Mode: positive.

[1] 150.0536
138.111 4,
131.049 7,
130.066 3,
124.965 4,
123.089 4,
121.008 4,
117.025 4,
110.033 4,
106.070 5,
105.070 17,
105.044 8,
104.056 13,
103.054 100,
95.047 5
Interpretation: Best ion formula, uncertain: C8H8NO2+. A better scan would help confirm this. tR 1.9 min.

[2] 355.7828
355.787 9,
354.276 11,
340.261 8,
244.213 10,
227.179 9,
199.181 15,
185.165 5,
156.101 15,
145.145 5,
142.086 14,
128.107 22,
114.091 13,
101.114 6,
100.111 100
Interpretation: By mass alone: 145.145 C6H17N4+, 100.111 C6H14N+. No formula scored well. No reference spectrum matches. tR 5.6 min.

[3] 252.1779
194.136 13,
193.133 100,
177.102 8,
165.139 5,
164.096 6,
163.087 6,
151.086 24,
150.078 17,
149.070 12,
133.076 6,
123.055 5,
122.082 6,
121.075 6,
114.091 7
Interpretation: Likely formula C12H21N5O ([M+H]+, ion C12H22N5O+). A better scan would help confirm this. tR 3.8 min.
Peak assignments: 114.091: C6H12NO+; 121.075: C7H9N2+; 123.055: C6H7N2O+; 133.076: C8H9N2+; 149.070: C8H9N2O+; 151.086: C8H11N2O+; 163.087: C9H11N2O+ (C3H11N3 lost); 165.139: C10H17N2+ (C2H5N3O lost); 177.102: C10H13N2O+ (C2H9N3 lost); 193.133: C11H17N2O+ (CH5N3 lost)
Structure candidates for C12H21N5O [M+H]+, most likely first: 0.15 CC(C)C1C(=O)C(CCCNC(=N)N)=NC=C1N; 0.06 CCC(C)c1ncc(CCCNC(=N)N)[nH]c1=O (in silico); 0.05 Arglecin, CC(C)Cc1ncc(CCCNC(=N)N)[nH]c1=O; 0.74 none of these

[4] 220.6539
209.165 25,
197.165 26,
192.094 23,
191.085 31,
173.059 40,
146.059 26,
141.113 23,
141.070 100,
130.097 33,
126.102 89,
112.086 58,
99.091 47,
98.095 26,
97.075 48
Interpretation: No formula scored well. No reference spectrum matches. tR 4.7 min.

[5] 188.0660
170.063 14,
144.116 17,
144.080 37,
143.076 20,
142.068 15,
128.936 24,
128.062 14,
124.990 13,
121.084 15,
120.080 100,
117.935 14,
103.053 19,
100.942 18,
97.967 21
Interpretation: The ion is C9H11NNaO2+. Another ion of the same compound would help confirm this. Much of the strong signal is not assigned to this ion. tR 4.5 min.

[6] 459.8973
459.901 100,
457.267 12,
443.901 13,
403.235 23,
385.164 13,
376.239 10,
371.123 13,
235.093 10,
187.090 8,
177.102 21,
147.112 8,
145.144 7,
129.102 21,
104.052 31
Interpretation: By mass alone: 145.144 C6H17N4+. No formula scored well. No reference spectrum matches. tR 4.2 min.

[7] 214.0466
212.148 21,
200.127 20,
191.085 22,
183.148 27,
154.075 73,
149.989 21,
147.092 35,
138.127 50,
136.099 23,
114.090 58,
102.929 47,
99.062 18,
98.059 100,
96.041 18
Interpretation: Best ion formula, uncertain: C10H9NNaO3+. Another ion of the same compound would help confirm this. Much of the strong signal is not assigned to this ion. tR 1.8 min.

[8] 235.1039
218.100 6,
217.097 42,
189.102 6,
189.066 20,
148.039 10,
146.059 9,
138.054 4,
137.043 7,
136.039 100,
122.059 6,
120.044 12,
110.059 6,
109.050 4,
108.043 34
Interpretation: Likely formula C12H14N2O3 ([M+H]+, ion C12H15N2O3+). tR 3.3 min.
Peak assignments: 108.043: C6H6NO+; 110.059: C6H8NO+; 120.044: C7H6NO+; 122.059: C7H8NO+; 136.039: C7H6NO2+ (C5H9NO lost); 138.054: C7H8NO2+ (C5H7NO lost); 146.059: C9H8NO+ (C3H7NO2 lost); 148.039: C8H6NO2+ (C4H9NO lost); 189.066: C10H9N2O2+ (C2H6O lost); 189.102: C11H13N2O+ (CH2O2 lost); 217.097: C12H13N2O2+ (H2O lost)

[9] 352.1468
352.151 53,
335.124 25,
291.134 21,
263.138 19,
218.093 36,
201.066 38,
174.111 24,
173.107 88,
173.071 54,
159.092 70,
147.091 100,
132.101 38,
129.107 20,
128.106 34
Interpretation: [M+H]+ of C16H21N3O6; best candidate, uncertain: Cc1cc2nc(C(N)=O)c(=O)n(CC(O)C(O)C(O)CO)c2cc1C. tR 4.2 min.
Peak assignments: 128.106: C7H14NO+; 132.101: C6H14NO2+; 147.091: C9H11N2+; 159.092: C10H11N2+; 173.071: C10H9N2O+; 173.107: C11H13N2+; 201.066: C11H9N2O2+; 263.138: C14H19N2O3+ (C2H3NO3 lost); 291.134: C15H19N2O4+ (CH3NO2 lost); 335.124: C16H19N2O6+ (NH3 lost); 352.151: C16H22N3O6+ (precursor)
Structure candidates for C16H21N3O6 [M+H]+, most likely first: 0.60 Cc1cc2nc(C(N)=O)c(=O)n(CC(O)C(O)C(O)CO)c2cc1C; 0.08 Cc1ccc2nc(C(N)=O)c(=O)n(CC(O)C(O)C(O)CO)c2c1C; 0.32 none of these

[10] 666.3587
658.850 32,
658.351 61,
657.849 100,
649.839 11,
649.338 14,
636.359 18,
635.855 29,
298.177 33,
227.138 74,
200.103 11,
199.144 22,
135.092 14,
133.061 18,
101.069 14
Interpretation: Neutral losses: NH3 to 649.338. By mass alone: 101.069 C4H9N2O+. No formula scored well. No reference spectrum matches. tR 3.7 min.

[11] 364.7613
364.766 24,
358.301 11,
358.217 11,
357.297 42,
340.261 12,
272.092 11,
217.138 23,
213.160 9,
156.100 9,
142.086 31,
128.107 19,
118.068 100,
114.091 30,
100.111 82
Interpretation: By mass alone: 100.111 C6H14N+. No formula scored well. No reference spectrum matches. tR 5.6 min.

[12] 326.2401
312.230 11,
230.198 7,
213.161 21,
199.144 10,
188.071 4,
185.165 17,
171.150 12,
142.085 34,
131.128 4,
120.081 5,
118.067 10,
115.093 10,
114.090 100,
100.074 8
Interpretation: Formula candidates: C17H32N3O3+, score 0.24. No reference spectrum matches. tR 4.8 min.

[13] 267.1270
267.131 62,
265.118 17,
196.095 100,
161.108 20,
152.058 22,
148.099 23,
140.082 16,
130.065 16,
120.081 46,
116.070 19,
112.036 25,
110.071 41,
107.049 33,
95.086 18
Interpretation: By mass alone: 95.086 C7H11+. No formula scored well. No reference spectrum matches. tR 3.7 min.

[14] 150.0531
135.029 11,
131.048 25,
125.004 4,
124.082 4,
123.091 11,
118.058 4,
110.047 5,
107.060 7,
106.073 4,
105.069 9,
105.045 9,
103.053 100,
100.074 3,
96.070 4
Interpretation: Best ion formula, uncertain: C8H8NO2+. A better scan would help confirm this. tR 1.8 min.

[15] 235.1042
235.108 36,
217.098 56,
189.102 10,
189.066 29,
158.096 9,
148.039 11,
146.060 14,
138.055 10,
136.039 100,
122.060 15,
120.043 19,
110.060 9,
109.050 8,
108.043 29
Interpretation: Likely formula C12H14N2O3 ([M+H]+, ion C12H15N2O3+). tR 3.1 min.
Peak assignments: 108.043: C6H6NO+; 110.060: C6H8NO+; 120.043: C7H6NO+; 122.060: C7H8NO+; 136.039: C7H6NO2+ (C5H9NO lost); 138.055: C7H8NO2+ (C5H7NO lost); 146.060: C9H8NO+ (C3H7NO2 lost); 148.039: C8H6NO2+ (C4H9NO lost); 158.096: C11H12N+ (CH3NO3 lost); 189.066: C10H9N2O2+ (C2H6O lost); 189.102: C11H13N2O+ (CH2O2 lost); 217.098: C12H13N2O2+ (H2O lost); 235.108: C12H15N2O3+ (precursor)

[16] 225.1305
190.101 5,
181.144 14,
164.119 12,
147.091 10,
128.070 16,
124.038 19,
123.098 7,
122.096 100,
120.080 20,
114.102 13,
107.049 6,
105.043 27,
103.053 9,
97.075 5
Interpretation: Best ion formula, uncertain: C10H17N4O2+. This spectrum alone may not be enough to confirm it. tR 3.8 min.
Peak assignments: 97.075: C5H9N2+; 103.053: C8H7+; 105.043: C6H5N2+; 114.102: C5H12N3+; 120.080: C8H10N+; 122.096: C8H12N+; 124.038: C6H6NO2+; 128.070: C6H10NO2+ (C4H7N3 lost); 147.091: C9H11N2+ (CH6N2O2 lost); 164.119: C9H14N3+ (CH3NO2 lost); 181.144: C9H17N4+ (CO2 lost)

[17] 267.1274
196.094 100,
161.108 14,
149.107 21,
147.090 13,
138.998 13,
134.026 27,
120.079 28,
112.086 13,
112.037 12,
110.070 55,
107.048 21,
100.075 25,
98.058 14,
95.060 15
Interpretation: No formula scored well. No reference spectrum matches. tR 3.7 min.

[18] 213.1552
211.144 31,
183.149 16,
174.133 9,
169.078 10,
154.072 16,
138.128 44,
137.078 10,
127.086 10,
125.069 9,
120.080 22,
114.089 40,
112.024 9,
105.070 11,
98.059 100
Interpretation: By mass alone: 138.128 C9H16N+. No formula scored well. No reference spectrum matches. tR 4.8 min.

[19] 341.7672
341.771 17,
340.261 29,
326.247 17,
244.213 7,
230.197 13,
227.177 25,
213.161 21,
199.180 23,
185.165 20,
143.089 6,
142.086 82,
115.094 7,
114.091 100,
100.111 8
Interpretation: By mass alone: 100.111 C6H14N+. No formula scored well. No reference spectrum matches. tR 5.2 min.

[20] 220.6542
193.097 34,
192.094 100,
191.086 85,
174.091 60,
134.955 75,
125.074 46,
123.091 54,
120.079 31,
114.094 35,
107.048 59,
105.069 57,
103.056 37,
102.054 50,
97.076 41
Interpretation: No formula scored well. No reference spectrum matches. tR 4.8 min.

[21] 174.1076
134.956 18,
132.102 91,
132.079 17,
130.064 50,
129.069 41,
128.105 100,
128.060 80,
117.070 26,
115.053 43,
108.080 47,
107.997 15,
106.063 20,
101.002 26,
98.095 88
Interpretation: No formula scored well. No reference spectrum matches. tR 4.0 min.

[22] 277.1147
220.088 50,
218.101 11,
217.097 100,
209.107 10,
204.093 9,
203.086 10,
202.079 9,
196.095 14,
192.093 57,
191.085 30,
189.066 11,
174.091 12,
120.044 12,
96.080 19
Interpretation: Probably not a sample metabolite as such: calcium adduct ion, CaC11H25O3S+. tR 4.1 min.

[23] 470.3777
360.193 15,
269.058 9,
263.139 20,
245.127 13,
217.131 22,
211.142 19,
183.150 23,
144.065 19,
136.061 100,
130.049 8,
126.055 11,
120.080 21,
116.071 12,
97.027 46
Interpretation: By mass alone: 116.071 C5H10NO2+. No formula scored well. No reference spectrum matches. tR 5.3 min.

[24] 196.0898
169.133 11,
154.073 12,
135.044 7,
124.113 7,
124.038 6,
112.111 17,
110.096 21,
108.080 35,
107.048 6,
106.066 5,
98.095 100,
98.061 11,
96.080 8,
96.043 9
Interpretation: Formula candidates: C9H14N3S+, score 0.14. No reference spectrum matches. tR 4.0 min.

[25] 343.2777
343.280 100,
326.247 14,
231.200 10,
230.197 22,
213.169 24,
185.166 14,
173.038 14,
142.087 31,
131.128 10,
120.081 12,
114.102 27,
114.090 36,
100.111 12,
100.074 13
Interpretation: Best ion formula, uncertain: C16H35N6O2+. A better scan would help confirm this. tR 4.9 min.
Peak assignments: 100.111: C6H14N+; 114.090: C6H12NO+; 114.102: C5H12N3+; 120.081: C8H10N+; 131.128: C5H15N4+; 142.087: C7H12NO2+; 185.166: C10H21N2O+; 213.169: C10H21N4O+; 230.197: C10H24N5O+; 343.280: C16H35N6O2+ (precursor)

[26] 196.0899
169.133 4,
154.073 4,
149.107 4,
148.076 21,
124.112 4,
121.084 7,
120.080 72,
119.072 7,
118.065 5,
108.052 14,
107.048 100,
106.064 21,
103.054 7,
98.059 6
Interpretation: Formula candidates: C9H14N3S+, score 0.10. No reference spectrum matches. tR 4.2 min.

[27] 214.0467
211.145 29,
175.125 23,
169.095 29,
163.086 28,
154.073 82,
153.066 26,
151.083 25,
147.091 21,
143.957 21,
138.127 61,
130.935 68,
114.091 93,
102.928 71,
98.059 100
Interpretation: Best ion formula, uncertain: C7H13NNaO3S+. Another ion of the same compound would help confirm this. Much of the strong signal is not assigned to this ion. tR 1.9 min.

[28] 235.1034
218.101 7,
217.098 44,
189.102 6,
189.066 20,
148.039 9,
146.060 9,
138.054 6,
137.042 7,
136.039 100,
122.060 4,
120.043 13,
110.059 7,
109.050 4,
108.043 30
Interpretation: Likely formula C12H14N2O3 ([M+H]+, ion C12H15N2O3+). tR 3.3 min.
Peak assignments: 108.043: C6H6NO+; 110.059: C6H8NO+; 120.043: C7H6NO+; 136.039: C7H6NO2+ (C5H9NO lost); 138.054: C7H8NO2+ (C5H7NO lost); 146.060: C9H8NO+ (C3H7NO2 lost); 148.039: C8H6NO2+ (C4H9NO lost); 189.066: C10H9N2O2+ (C2H6O lost); 189.102: C11H13N2O+ (CH2O2 lost); 217.098: C12H13N2O2+ (H2O lost)

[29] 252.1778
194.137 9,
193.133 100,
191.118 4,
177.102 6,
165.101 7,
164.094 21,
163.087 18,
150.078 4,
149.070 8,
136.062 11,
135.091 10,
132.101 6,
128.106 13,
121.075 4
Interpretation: Likely formula C12H21N5O ([M+H]+, ion C12H22N5O+). A better scan would help confirm this. tR 3.9 min.
Peak assignments: 121.075: C7H9N2+; 128.106: C7H14NO+; 135.091: C8H11N2+; 149.070: C8H9N2O+; 163.087: C9H11N2O+ (C3H11N3 lost); 165.101: C9H13N2O+ (C3H9N3 lost); 177.102: C10H13N2O+ (C2H9N3 lost); 193.133: C11H17N2O+ (CH5N3 lost)
Structure candidates for C12H21N5O [M+H]+, most likely first: 0.17 CC(C)C1C(=O)C(CCCNC(=N)N)=NC=C1N; 0.07 CCC(C)c1ncc(CCCNC(=N)N)[nH]c1=O (in silico); 0.05 Arglecin, CC(C)Cc1ncc(CCCNC(=N)N)[nH]c1=O; 0.71 none of these

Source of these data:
Source: Photorhabdus or Xenorhabdus
Instrument: impact
Preparation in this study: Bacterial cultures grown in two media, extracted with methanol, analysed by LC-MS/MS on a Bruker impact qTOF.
Method: Bruker impact qTOF LC-MS/MS
Extract: methanol
Material: bacterial culture extract
Project: PhotoXeno Thai screen
MassIVE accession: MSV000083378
